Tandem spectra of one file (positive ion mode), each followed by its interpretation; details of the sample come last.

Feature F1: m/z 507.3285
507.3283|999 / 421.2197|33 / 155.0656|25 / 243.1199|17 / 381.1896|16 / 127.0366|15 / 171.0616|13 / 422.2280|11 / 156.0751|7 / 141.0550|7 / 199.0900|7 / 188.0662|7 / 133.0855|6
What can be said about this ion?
Ion formula probably C29H47O7+. A better scan would help confirm this. Elutes at 505 s.
Candidates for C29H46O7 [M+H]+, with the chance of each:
  CCCCCCCC(=O)OC1CCC2(C)OC2C(O)C2=C(C)C(=O)OC2(OC)CC(C)=CCCC1C: 0.40
  something else: 0.60
Peaks:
  507.3283: C29H47O7+ precursor
  421.2197: C23H33O7+ loss of C6H14
  381.1896: C20H29O7+
  243.1199: C12H19O5+
  141.0550: C7H9O3+

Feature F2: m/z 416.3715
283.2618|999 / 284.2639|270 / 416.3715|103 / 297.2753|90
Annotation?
Ion formula probably C24H50NO4+. Elutes at 516 s.
Peaks:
  416.3715: C24H50NO4+ precursor
  297.2753: C19H37O2+
  283.2618: C18H35O2+

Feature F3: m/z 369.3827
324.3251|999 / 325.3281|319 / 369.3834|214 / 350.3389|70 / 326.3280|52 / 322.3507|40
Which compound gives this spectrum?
[M+H]+ of C23H48N2O; probably Stearamidopropyl dimethylamine, CCCCCCCCCCCCCCCCCC(=O)NCCCN(C)C or a near isomer. Likely class: Fatty Acyls. Elutes at 517 s.
Candidates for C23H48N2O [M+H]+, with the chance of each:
  Stearamidopropyl dimethylamine, CCCCCCCCCCCCCCCCCC(=O)NCCCN(C)C: 0.80
  something else: 0.20
Peaks:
  369.3834: C23H49N2O+ precursor
  324.3251: C21H42NO+ loss of C2H7N

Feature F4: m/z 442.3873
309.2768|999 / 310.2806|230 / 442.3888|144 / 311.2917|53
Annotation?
Ion formula probably C26H52NO4+. A better scan would help confirm this. Elutes at 526 s.
Peaks:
  442.3888: C26H52NO4+ precursor
  311.2917: C20H39O2+
  309.2768: C20H37O2+

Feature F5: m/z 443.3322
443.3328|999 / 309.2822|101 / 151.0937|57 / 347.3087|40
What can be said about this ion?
C23H48NaO6+; most likely C23H48O6 as [M+Na]+. No structure assigned. Likely class: Organooxygen compounds. This ion alone may not settle the call. Elutes at 534 s.
Peaks:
  443.3328: C23H48NaO6+ precursor
  309.2822: C20H37O2+

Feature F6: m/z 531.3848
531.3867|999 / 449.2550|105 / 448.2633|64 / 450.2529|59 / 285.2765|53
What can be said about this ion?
The ion is C27H56NaO8+. This ion alone may not settle the call. Elutes at 539 s.

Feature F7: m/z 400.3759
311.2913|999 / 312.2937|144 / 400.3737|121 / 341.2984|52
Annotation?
Tentatively 2-hydroxyethyl-dimethyl-(2-octadecanoyloxyethyl)azanium, CCCCCCCCCCCCCCCCCC(=O)OCC[N+](C)(C)CCO or a related isomer (C24H50NO3, [M]+). Elutes at 548 s.
Candidates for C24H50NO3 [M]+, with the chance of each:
  2-hydroxyethyl-dimethyl-(2-octadecanoyloxyethyl)azanium, CCCCCCCCCCCCCCCCCC(=O)OCC[N+](C)(C)CCO: 0.59
  something else: 0.41
Peaks:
  400.3737: C24H50NO3+ precursor
  311.2913: C20H39O2+ loss of C4H11NO

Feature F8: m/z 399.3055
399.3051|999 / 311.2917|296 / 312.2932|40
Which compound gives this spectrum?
Tentatively 2-[2-[2-(2-tridecan-7-yloxyethoxy)ethoxy]ethoxy]ethanol, CCCCCCC(CCCCCC)OCCOCCOCCOCCO or a related isomer (C21H44O5, [M+Na]+). Likely class: Organooxygen compounds. This ion alone may not settle the call. Elutes at 549 s.
Peaks:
  399.3051: C21H44NaO5+ precursor
  311.2917: C20H39O2+ loss of CH5NaO3

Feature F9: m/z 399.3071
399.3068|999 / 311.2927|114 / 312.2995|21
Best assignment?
Tentatively 2-[2-[2-(2-tridecan-7-yloxyethoxy)ethoxy]ethoxy]ethanol, CCCCCCC(CCCCCC)OCCOCCOCCOCCO or a related isomer (C21H44O5, [M+Na]+). Likely class: Organooxygen compounds. This ion alone may not settle the call. Elutes at 551 s.
Peaks:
  399.3068: C21H44NaO5+ precursor
  311.2927: C20H39O2+ loss of CH5NaO3

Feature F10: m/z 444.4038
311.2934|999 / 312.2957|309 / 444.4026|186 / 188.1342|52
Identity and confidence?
Ion formula probably C26H54NO4+. Elutes at 564 s.
Peaks:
  444.4026: C26H54NO4+ precursor
  311.2934: C20H39O2+

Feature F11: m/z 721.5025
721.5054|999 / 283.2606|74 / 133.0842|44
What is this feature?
C36H74NaO12+; most likely C36H74O12 as [M+Na]+. No structure assigned. This ion alone may not settle the call. Elutes at 566 s.
Peaks:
  721.5054: C36H74NaO12+ precursor
  283.2606: C18H35O2+

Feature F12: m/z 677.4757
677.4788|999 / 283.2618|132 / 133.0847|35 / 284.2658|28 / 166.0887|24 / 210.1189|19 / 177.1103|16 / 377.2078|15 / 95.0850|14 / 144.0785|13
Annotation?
C34H70NaO11+; most likely C34H70O11 as [M+Na]+. No structure assigned. This ion alone may not settle the call. Elutes at 567 s.
Peaks:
  677.4788: C34H70NaO11+ precursor
  283.2618: C18H35O2+
  95.0850: C7H11+

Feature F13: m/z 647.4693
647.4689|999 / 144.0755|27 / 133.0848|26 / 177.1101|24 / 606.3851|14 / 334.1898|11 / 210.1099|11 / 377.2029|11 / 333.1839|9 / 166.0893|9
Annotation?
C33H68NaO10+; most likely C33H68O10 as [M+Na]+. No structure assigned. A better scan would help confirm this. Elutes at 597 s.
Candidates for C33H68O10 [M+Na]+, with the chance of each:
  CCCCCCCCCCCCCCCOCCOCCOCCOCCOCCOCCOCCOCCOCCO: 0.17
  CCCCCCCCCCCCOCC(C)OCC(C)OCC(C)OCCOCCOCCOCCOCCOCCO: 0.07
  CCCCCCCCCCCCCOCCOCCOCCOCCOCCOCCOCCOCCOCCOCC: 0.06
  something else: 0.70

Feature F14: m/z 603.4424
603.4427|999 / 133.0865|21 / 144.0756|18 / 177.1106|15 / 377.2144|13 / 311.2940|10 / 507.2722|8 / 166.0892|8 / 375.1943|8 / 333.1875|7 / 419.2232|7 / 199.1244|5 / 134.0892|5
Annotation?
C31H64NaO9+; most likely C31H64O9 as [M+Na]+. No structure assigned. A better scan would help confirm this. Elutes at 600 s.
Candidates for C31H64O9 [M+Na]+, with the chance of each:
  CCCCCCCCCCCCCOCCOCCOCCOCCOCCOCCOCCOCCOCC: 0.12
  CCCCCCCCCCCCCCCOCCOCCOCCOCCOCCOCCOCCOCCO: 0.04
  CCCCCCCCCCCCOCC(C)OCC(C)OCC(C)OCCOCCOCCOCCOCCO: 0.03
  something else: 0.81
Peaks:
  603.4427: C31H64NaO9+ precursor
  419.2232: C18H36NaO9+
  377.2144: C16H34NaO8+
  375.1943: C16H32NaO8+
  333.1875: C14H30NaO7+
  311.2940: C20H39O2+

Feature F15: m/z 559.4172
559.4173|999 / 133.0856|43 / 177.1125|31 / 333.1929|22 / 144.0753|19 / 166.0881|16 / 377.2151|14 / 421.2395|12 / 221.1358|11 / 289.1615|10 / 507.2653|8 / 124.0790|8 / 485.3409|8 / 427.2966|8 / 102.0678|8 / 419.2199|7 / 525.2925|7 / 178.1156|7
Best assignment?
C29H60NaO8+; most likely C29H60O8 as [M+Na]+. No structure assigned. Elutes at 602 s.

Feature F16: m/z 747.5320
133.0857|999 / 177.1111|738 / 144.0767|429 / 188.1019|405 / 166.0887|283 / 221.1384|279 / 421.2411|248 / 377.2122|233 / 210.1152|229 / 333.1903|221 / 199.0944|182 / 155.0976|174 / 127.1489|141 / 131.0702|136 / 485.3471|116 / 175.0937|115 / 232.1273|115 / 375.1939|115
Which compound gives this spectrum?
Ion formula probably C38H76NaO12+. A better scan would help confirm this. Elutes at 637 s.
Candidates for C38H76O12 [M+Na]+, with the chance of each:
  CCCCCCCCCCCCCCCCCC(=O)OCCOCCOCCOCCOCCOCCOCCOCCOCCOCCO: 0.22
  something else: 0.78
Peaks:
  485.3471: C25H50NaO7+
  131.0702: C6H11O3+
  127.1489: C9H19+

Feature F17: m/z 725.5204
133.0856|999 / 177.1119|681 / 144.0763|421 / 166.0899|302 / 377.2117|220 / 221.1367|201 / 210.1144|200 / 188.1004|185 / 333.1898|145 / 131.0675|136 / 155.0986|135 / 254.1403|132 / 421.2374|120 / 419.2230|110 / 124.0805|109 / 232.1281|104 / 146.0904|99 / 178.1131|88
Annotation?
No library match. Formula: undetermined. By mass alone: 146.0904 C5H12N3O2+. Elutes at 640 s.

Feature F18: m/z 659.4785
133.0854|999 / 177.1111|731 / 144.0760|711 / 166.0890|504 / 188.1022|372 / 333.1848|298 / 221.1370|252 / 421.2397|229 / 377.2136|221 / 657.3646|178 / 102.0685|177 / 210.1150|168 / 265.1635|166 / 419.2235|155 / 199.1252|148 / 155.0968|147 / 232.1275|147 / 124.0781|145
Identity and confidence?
Tentatively CCCCCCCCCCCCCCCCCC(=O)OCCOCCOCCOCCOCCOCCOCCOCCO or a related isomer (C34H68O10, [M+Na]+). A better scan would help confirm this. Elutes at 645 s.
Candidates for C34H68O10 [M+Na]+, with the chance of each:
  CCCCCCCCCCCCCCCCCC(=O)OCCOCCOCCOCCOCCOCCOCCOCCO: 0.54
  something else: 0.46
Peaks:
  419.2235: C18H36NaO9+
  265.1635: C12H25O6+

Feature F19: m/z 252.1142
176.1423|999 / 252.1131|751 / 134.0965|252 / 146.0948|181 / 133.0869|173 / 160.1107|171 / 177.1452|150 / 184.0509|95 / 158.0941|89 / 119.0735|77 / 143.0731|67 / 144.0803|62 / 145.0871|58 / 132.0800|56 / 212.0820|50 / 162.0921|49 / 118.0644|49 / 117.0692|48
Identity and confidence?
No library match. Tentative formulas, best first: C14H19ClNO+ 0.39. Elutes at 853 s.

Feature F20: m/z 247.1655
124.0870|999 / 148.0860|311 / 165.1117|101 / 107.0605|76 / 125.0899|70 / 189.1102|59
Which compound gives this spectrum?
Ion formula probably C12H19N6+. Elutes at 856 s.
Peaks:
  165.1117: C8H13N4+ loss of C4H6N2
  148.0860: C8H10N3+ loss of C4H9N3
  124.0870: C6H10N3+
  107.0605: C6H7N2+

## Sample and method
Source given for the study: Homo sapiens
MS platform: maXis
This injection: health: asthma; material: child mattress dust
Data set: Mattress Dust
Tags: asthma
Accession: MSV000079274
